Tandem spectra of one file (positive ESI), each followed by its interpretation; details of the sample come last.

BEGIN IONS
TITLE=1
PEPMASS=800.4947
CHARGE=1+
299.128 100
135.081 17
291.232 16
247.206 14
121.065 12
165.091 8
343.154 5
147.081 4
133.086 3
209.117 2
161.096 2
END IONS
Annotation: By mass alone: 135.081 C9H11O+, 121.065 C8H9O+. Observed at 1270 s.

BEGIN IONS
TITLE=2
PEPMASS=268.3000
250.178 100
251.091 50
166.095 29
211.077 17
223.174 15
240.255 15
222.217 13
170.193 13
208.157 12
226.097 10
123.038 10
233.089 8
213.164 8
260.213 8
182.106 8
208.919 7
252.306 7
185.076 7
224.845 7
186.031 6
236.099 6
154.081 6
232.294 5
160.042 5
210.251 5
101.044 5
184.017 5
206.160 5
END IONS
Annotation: Ion formula probably C18H38N+. Some main peaks are unassigned, so the spectrum may be mixed. Observed at 1341 s.

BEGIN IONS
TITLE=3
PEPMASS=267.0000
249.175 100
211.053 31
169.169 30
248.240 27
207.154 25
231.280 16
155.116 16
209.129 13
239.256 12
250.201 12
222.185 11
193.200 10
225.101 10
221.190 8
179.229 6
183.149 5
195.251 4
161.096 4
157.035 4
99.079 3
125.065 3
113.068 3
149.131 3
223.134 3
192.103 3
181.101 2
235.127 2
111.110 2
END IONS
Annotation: Reads as inorganic or metal-containing ion. This scan alone may not settle the call. Observed at 1440 s.

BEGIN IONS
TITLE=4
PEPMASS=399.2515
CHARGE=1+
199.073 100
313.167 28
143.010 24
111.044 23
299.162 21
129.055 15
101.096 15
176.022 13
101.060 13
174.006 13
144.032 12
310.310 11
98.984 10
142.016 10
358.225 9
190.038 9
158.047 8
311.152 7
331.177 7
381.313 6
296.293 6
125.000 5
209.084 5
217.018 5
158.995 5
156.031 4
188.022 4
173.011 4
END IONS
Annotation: [M+H]+ of C18H39O7P; best candidate, uncertain: Tri(butoxyethyl)phosphate, CCCCOCCOP(=O)(OCCOCCCC)OCCOCCCC. Observed at 1466 s.
Peaks: 299.162 = C12H28O6P+ (C6H12O lost) | 199.073 = C6H16O5P+ | 143.010 = C2H8O5P+ | 129.055 = C6H9O3+ | 125.000 = C2H6O4P+ | 111.044 = C6H7O2+ | 101.096 = C6H13O+ | 101.060 = C5H9O2+ | 98.984 = H4O4P+
Ranked candidates for C18H39O7P [M+H]+: Tri(butoxyethyl)phosphate, CCCCOCCOP(=O)(OCCOCCCC)OCCOCCCC: 63% | tris[1-(2-methylpropoxy)ethyl] phosphate, CC(C)COC(C)OP(=O)(OC(C)OCC(C)C)OC(C)OCC(C)C: 14% | something else: 23%

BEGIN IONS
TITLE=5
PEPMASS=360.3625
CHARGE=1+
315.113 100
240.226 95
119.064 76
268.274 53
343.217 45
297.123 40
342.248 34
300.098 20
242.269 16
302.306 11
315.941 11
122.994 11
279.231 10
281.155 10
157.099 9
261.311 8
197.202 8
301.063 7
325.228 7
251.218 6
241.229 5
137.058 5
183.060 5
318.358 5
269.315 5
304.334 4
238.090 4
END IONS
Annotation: Composition C25H46N+; not identified further. This scan alone may not settle the call. Observed at 1476 s.

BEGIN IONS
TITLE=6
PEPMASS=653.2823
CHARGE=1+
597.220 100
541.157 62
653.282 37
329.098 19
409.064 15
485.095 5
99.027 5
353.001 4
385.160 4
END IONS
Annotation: Tentative formulas, best first: C36H42N2NaO8+ (95% of fragment height). Mass differences fit C4H8 to 597.220. Observed at 1577 s.

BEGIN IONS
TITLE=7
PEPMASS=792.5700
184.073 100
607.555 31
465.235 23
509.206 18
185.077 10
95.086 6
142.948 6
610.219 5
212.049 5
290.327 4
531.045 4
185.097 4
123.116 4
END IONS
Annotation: Ion formula probably C42H83NO10P+. This scan alone may not settle the call. Observed at 1613 s.
Peaks: 184.073 = C5H15NO4P+ | 95.086 = C7H11+

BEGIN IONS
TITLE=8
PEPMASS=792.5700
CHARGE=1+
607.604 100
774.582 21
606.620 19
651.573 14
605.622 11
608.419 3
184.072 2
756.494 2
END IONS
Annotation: Ion formula probably C42H83NO10P+. This scan alone may not settle the call. Observed at 1686 s.
Peaks: 607.604 = C40H79O3+ (C2H4NO7P lost) | 606.620 = C40H80NO2+ (C2H3O8P lost) | 605.622 = C41H81O2+ (CH2NO8P lost)

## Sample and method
Source: Mus musculus
MS platform: LTQ Orbitrap Velos
Study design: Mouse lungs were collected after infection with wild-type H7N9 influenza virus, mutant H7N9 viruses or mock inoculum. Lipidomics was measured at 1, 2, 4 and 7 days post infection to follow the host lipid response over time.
Preparation in this study: MPLEx chloroform/methanol extraction of homogenized lung; lipid (organic) phase analyzed by LC-MS/MS on LTQ Orbitrap Velos, positive mode.
Time: 2 days
Material: lung
Method: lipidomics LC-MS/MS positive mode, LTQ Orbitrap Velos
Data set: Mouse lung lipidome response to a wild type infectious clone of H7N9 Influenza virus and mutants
Tags: omics, lipidomics, H7N9
